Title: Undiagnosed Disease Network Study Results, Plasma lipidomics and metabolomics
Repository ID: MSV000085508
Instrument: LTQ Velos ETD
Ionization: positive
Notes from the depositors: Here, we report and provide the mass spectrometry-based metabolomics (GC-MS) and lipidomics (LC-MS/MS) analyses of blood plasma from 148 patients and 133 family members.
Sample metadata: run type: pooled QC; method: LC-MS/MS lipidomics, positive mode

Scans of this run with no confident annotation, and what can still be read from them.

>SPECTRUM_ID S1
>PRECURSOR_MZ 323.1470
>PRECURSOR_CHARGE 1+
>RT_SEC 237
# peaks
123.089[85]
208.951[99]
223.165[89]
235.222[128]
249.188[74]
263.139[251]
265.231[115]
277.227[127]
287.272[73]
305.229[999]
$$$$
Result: The ion is C15H24NaO6+. This ion alone may not settle the call.

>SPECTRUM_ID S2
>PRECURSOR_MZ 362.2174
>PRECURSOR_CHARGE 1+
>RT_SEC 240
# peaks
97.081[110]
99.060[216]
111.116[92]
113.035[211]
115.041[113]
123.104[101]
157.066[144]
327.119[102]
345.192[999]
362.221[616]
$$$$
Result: Mass differences fit NH3 to 345.192. Small ions: 113.035 C4H5N2O2+. Ranked ion formulas (unconfirmed): C17H32NO7+ (score 0.48, explains 34%).

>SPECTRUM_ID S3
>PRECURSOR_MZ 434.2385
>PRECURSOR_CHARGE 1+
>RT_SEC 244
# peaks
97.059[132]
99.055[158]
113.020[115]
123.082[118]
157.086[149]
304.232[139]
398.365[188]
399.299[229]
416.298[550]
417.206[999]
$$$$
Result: Best ion formula, uncertain: C20H36NO9+. A better scan would help confirm this.

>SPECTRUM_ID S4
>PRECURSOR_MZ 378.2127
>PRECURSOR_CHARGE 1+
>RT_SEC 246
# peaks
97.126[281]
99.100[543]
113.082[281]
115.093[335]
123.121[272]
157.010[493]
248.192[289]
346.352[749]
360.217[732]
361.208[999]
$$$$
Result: Small ions: 113.082 C4H9N4+.

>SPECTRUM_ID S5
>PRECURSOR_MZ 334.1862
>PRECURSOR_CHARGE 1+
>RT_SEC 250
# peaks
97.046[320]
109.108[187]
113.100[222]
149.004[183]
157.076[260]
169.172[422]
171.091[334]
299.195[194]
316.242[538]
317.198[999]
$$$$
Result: The ion is C15H28NO7+. A better scan would help confirm this.

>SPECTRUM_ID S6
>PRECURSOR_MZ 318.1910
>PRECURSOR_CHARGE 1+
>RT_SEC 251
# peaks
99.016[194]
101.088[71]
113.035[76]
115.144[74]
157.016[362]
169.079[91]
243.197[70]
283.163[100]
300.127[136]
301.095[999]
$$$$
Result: The ion is C15H28NO6+. A better scan would help confirm this. Some main peaks are unassigned, so the spectrum may be mixed.

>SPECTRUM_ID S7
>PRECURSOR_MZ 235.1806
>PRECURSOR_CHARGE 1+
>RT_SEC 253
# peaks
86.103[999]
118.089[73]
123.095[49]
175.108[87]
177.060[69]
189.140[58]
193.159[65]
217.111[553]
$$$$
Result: Best ion formula, uncertain: C14H23N2O+. A better scan would help confirm this.

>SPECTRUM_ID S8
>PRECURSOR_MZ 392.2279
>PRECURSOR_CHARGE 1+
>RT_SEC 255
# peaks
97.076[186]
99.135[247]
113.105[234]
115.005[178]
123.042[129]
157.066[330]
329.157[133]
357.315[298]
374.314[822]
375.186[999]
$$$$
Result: Best ion formula, uncertain: C18H34NO8+. A better scan would help confirm this.

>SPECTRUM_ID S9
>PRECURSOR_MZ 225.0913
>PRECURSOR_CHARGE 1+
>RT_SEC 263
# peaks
105.033[56] <C7H5O+>
165.070[235] <C13H9+ (loss of C2H4O2)>
197.096[999] <C14H13O+ (loss of CO)>
225.091[585] <C15H13O2+ (precursor)>
$$$$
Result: [M+H-H2O]+ of C15H14O3; best candidate, uncertain: methyl 2-hydroxy-2,2-diphenylacetate, COC(=O)C(O)(c1ccccc1)c1ccccc1. (p = 0.69).
Candidates for C15H14O3 [M+H-H2O]+, with the chance of each: methyl 2-hydroxy-2,2-diphenylacetate, COC(=O)C(O)(c1ccccc1)c1ccccc1 (0.69) | none of these (0.31)

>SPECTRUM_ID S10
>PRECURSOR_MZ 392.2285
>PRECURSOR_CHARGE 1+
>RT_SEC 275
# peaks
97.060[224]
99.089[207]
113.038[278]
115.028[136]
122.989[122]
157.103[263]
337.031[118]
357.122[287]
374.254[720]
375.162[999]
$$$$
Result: Best ion formula, uncertain: C18H34NO8+. A better scan would help confirm this.

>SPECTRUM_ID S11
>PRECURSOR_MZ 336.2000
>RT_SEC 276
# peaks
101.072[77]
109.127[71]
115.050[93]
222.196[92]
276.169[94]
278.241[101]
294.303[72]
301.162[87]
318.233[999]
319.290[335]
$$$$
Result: Small ions: 115.050 C4H7N2O2+.

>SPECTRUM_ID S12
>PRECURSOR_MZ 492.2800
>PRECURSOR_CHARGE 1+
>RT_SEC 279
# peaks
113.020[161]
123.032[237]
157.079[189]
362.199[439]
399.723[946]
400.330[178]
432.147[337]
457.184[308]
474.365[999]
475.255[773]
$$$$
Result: The ion is C23H42NO10+. A better scan would help confirm this.

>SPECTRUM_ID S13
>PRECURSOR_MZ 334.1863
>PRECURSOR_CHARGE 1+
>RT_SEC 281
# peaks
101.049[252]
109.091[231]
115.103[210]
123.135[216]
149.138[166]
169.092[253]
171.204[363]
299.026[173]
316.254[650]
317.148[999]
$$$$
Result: Best ion formula, uncertain: C15H28NO7+. A better scan would help confirm this.

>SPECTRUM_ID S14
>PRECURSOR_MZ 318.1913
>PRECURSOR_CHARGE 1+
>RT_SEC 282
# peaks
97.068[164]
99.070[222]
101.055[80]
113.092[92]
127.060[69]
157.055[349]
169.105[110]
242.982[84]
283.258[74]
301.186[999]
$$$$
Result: The ion is C15H28NO6+. A better scan would help confirm this.

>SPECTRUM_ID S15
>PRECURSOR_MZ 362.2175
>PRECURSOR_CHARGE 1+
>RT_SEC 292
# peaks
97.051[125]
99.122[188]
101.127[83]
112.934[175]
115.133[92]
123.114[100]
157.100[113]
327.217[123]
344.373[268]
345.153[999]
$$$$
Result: The ion is C17H32NO7+. A better scan would help confirm this. Some main peaks are unassigned, so the spectrum may be mixed.

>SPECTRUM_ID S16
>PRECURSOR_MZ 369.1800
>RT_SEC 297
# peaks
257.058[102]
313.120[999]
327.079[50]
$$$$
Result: Best ion formula, uncertain: C21H25N2O4+. A better scan would help confirm this.

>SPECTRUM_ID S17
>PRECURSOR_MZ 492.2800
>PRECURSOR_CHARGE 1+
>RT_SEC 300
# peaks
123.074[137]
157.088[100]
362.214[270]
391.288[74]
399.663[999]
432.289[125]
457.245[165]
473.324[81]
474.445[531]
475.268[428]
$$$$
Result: The ion is C23H42NO10+. A better scan would help confirm this.

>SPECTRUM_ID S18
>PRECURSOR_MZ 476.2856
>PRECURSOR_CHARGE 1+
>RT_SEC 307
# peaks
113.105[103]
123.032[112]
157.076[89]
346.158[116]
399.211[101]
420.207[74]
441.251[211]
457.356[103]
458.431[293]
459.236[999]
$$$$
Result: Best ion formula, uncertain: C23H42NO9+. A better scan would help confirm this.

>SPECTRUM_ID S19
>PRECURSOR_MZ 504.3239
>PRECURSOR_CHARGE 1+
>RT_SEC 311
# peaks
97.065[141] <C6H9O+>
99.044[120]
113.060[95]
115.075[77]
123.081[62] <C8H11O+>
169.086[59]
319.110[63] <C17H20O4P+>
375.172[999] <C21H28O4P+>
431.235[641] <C25H36O4P+ (loss of C4H11N)>
487.299[148] <C29H44O4P+ (loss of NH3)>
$$$$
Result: Best ion formula, uncertain: C29H47NO4P+. (p = 0.59).
Candidates for C29H43O4P [M+NH4]+, with the chance of each: CC(C)(C)c1cc2c(c(C(C)(C)C)c1)OP(=O)(O)Oc1c(cc(C(C)(C)C)cc1C(C)(C)C)C2 (0.47) | none of these (0.53)

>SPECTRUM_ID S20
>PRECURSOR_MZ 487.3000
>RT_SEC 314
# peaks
319.110[107] <C17H20O4P+>
375.172[999] <C21H28O4P+>
431.235[264] <C25H36O4P+ (loss of C4H8)>
$$$$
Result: [M+H]+ of C29H43O4P; best candidate, uncertain: CC(C)(C)c1cc2c(c(C(C)(C)C)c1)OP(=O)(O)Oc1c(cc(C(C)(C)C)cc1C(C)(C)C)C2. Class: Organic phosphoric acids and derivatives. (p = 0.52).
Candidates for C29H43O4P [M+H]+, with the chance of each: CC(C)(C)c1cc2c(c(C(C)(C)C)c1)OP(=O)(O)Oc1c(cc(C(C)(C)C)cc1C(C)(C)C)C2 (0.52) | CC(C)(C)c1ccc2c(C(C)(C)C)c1Cc1c(C(C)(C)C)ccc(c1C(C)(C)C)OP(=O)(O)O2 (0.04) | COP1(=O)Oc2c(cc(C(C)(C)C)cc2C(C)(C)C)-c2cc(C(C)(C)C)cc(C(C)(C)C)c2O1 (0.04) | CC(C)(C)c1cc2c(c(C(C)(C)C)c1)Cc1c(cc(C(C)(C)C)cc1C(C)(C)C)OP(=O)(O)O2 (0.04) | none of these (0.36)

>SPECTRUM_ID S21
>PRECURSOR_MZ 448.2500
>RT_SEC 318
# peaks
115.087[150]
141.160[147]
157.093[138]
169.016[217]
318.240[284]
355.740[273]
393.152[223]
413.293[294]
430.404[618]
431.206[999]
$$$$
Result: Small ions: 115.087 C5H11N2O+.

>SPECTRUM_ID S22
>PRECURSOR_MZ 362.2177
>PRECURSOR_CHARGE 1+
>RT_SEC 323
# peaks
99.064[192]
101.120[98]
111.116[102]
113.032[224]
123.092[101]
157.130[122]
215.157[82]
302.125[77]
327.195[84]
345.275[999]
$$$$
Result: The ion is C17H32NO7+. A better scan would help confirm this.

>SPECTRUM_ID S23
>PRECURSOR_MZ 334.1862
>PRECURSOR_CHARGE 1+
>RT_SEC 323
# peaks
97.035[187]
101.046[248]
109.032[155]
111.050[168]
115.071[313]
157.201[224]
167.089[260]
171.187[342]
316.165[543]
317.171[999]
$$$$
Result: The ion is C15H28NO7+. A better scan would help confirm this.

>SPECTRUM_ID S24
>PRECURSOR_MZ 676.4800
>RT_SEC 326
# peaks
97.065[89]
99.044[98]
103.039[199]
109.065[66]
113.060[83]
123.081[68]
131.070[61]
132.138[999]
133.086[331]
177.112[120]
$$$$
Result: Small ions: 133.086 C6H13O3+, 132.138 C7H18NO+, 131.070 C6H11O3+, 123.081 C8H11O+, 113.060 C6H9O2+, 109.065 C7H9O+, 103.039 C4H7O3+, 99.044 C5H7O2+, 97.065 C6H9O+. Often a marker: 133.086 (polyethylene glycol unit); isomers are possible. Ranked ion formulas (unconfirmed): C39H66NO8+ (score 0.19, explains 81%).

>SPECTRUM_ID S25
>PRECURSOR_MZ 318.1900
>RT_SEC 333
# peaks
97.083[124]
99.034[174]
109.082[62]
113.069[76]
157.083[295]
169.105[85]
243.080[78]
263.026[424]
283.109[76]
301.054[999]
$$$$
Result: The ion is C15H28NO6+. A better scan would help confirm this. Some main peaks are unassigned, so the spectrum may be mixed.

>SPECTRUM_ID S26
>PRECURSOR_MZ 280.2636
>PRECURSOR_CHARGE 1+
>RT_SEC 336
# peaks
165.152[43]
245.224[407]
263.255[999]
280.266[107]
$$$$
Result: The ion is C18H34NO+. A better scan would help confirm this. Some main peaks are unassigned, so the spectrum may be mixed.

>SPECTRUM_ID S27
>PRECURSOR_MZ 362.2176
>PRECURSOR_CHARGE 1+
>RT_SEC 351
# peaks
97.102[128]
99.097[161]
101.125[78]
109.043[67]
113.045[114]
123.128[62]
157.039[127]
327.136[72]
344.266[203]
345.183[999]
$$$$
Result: Best ion formula, uncertain: C17H32NO7+. A better scan would help confirm this.

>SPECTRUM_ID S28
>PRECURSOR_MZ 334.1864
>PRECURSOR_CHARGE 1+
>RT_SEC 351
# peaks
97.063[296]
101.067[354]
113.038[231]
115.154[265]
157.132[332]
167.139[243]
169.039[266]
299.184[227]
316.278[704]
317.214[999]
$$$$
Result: Best ion formula, uncertain: C15H28NO7+. A better scan would help confirm this.

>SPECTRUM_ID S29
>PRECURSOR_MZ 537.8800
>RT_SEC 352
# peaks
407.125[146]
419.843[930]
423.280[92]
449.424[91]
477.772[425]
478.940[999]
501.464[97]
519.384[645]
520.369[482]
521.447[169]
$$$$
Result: Likely inorganic or metal-containing ion. A better scan would help confirm this. (p = 0.78)

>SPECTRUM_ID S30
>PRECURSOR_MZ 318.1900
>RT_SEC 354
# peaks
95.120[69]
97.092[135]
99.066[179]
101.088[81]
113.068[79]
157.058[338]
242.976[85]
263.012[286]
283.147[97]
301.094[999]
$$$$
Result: Best ion formula, uncertain: C15H28NO6+. A better scan would help confirm this.
